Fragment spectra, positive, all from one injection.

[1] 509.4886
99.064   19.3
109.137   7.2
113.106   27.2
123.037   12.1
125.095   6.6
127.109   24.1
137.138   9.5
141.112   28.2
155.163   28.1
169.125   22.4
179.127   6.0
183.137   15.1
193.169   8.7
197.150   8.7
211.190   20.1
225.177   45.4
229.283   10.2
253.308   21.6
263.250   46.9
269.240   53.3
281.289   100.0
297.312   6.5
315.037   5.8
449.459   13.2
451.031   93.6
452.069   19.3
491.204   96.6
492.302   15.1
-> Tentative composition C33H65O3+. This scan alone may not settle the call. Much of the strong signal is not assigned to this ion. Retention time: 4309 s.

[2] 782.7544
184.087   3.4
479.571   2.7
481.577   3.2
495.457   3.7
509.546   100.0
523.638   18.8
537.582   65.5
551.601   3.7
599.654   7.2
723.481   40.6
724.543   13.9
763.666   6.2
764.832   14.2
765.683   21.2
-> Tentative composition C49H100NO5+. This scan alone may not settle the call. Retention time: 4308 s.

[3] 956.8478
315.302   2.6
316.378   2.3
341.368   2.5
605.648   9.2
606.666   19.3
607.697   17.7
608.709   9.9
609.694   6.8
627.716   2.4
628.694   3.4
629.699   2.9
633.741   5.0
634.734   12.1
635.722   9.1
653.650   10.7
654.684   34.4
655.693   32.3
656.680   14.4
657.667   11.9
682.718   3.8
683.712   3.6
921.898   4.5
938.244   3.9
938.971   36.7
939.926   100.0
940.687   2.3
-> Tentative composition C61H112NO6+. The selected precursor is its M+2 isotope peak. Retention time: 4313 s.

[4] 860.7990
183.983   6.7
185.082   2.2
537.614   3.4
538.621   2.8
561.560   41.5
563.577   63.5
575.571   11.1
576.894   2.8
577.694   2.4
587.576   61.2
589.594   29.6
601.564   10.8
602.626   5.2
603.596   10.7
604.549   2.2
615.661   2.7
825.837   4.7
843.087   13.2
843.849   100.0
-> Tentative composition C55H106NO5+. This scan alone may not settle the call. Retention time: 4315 s.

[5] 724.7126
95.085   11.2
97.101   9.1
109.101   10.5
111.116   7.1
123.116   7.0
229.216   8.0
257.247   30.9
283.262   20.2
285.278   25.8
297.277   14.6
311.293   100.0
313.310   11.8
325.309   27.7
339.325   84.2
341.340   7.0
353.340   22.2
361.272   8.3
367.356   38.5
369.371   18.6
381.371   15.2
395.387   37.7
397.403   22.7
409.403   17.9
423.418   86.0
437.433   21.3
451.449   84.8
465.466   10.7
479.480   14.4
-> Tentatively 2-hexadecanoyloxytetradecyl hexadecanoate, CCCCCCCCCCCCCCCC(=O)OCC(CCCCCCCCCCCC)OC(=O)CCCCCCCCCCCCCCC or a related isomer (C46H90O4, [M+NH4]+). (p = 0.51). Retention time: 4310 s.
Fragment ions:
- 479.480 = C32H63O2+
- 465.466 = C31H61O2+
- 451.449 = C30H59O2+
- 437.433 = C29H57O2+
- 423.418 = C28H55O2+
- 409.403 = C27H53O2+
- 397.403 = C26H53O2+
- 395.387 = C26H51O2+
- 381.371 = C25H49O2+
- 369.371 = C24H49O2+
- 367.356 = C24H47O2+
- 353.340 = C23H45O2+
- 341.340 = C22H45O2+
- 339.325 = C22H43O2+
- 325.309 = C21H41O2+
- 313.310 = C20H41O2+
- 311.293 = C20H39O2+
- 297.277 = C19H37O2+
- 285.278 = C18H37O2+
- 283.262 = C18H35O2+
- 257.247 = C16H33O2+
- 229.216 = C14H29O2+
- 123.116 = C9H15+
- 111.116 = C8H15+
- 109.101 = C8H13+
- 97.101 = C7H13+
- 95.085 = C7H11+

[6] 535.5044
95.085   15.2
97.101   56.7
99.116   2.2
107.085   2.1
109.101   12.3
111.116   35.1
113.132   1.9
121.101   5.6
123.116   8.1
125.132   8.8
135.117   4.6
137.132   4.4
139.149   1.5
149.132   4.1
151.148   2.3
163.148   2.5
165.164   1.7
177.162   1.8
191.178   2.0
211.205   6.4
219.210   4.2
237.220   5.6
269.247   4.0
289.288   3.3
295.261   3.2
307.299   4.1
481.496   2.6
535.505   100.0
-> Tentative composition C35H67O3+. (p = 0.58). Retention time: 4307 s.
Fragment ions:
- 535.505 = C35H67O3+ precursor
- 481.496 = C32H65O2+ (loss of C3H2O)
- 307.299 = C21H39O+
- 295.261 = C19H35O2+
- 289.288 = C21H37+
- 269.247 = C17H33O2+
- 237.220 = C16H29O+
- 219.210 = C16H27+
- 211.205 = C14H27O+
- 163.148 = C12H19+
- 149.132 = C11H17+
- 137.132 = C10H17+
- 135.117 = C10H15+
- 125.132 = C9H17+
- 123.116 = C9H15+
- 121.101 = C9H13+
- 111.116 = C8H15+
- 109.101 = C8H13+
- 97.101 = C7H13+
- 95.085 = C7H11+

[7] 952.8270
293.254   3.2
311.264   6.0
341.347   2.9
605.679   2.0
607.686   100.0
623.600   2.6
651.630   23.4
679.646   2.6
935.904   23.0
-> Tentative composition C61H110NO6+. Retention time: 4308 s.

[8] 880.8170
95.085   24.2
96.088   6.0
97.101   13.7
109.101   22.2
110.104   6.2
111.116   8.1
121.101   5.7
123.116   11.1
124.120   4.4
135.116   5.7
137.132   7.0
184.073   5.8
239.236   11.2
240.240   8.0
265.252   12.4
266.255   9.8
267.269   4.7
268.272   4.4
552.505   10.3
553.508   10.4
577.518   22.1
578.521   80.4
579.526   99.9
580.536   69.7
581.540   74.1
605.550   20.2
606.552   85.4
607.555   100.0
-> Tentative composition C55H108NO6+. The selected precursor is its M+2 isotope peak. Retention time: 4314 s.

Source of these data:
Sample origin: Homo sapiens
Acquired on: LTQ Orbitrap Velos
Study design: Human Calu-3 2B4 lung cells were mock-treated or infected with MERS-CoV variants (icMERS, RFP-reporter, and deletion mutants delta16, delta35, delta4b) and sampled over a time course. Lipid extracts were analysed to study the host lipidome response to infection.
Run details: treatment: MERS-CoV delta16 mutant infection; method: lipidomics, positive mode; material: Calu-3 2B4 cells; time: 24 hours
Title: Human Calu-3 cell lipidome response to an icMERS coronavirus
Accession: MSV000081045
